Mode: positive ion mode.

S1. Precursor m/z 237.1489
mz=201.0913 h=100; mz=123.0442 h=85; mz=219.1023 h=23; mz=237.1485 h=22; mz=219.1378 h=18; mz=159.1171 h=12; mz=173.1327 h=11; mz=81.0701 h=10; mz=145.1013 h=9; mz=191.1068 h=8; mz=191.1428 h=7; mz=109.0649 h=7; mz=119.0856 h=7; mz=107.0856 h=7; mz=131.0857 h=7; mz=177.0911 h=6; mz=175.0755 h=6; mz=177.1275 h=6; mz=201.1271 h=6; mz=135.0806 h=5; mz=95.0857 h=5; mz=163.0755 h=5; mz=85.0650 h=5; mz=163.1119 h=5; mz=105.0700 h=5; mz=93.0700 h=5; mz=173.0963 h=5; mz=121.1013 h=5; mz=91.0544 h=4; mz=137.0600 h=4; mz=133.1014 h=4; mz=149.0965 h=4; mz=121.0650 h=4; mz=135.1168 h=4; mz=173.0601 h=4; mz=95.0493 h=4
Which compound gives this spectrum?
Ion formula C14H21O3+; adduct and structure open. (p = 0.99). RT = 6.2 min.
Chance of each structure for C14H20O3 [M+H]+: 1-(3,4-dihydroxyphenyl)octan-3-one, CCCCCC(=O)CCc1ccc(O)c(O)c1 0.19 | none of these 0.81
Peak formulas, by exact mass: 237.1485 C14H21O3+ precursor | 219.1378 C14H19O2+ | 201.1271 C14H17O+ | 191.1428 C13H19O+ | 191.1068 C12H15O2+ | 177.1275 C12H17O+ | 177.0911 C11H13O2+ | 175.0755 C11H11O2+ | 173.1327 C13H17+ | 173.0963 C12H13O+ | 163.1119 C11H15O+ | 163.0755 C10H11O2+ | 159.1171 C12H15+ | 145.1013 C11H13+ | 137.0600 C8H9O2+ | 135.0806 C9H11O+ | 131.0857 C10H11+ | 123.0442 C7H7O2+ | 121.1013 C9H13+ | 119.0856 C9H11+ | 109.0649 C7H9O+ | 107.0856 C8H11+ | 105.0700 C8H9+ | 95.0857 C7H11+ | 93.0700 C7H9+ | 91.0544 C7H7+ | 85.0650 C5H9O+ | 81.0701 C6H9+

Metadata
Source given for the study: environmental samples
Instrument: Q Exactive
Material: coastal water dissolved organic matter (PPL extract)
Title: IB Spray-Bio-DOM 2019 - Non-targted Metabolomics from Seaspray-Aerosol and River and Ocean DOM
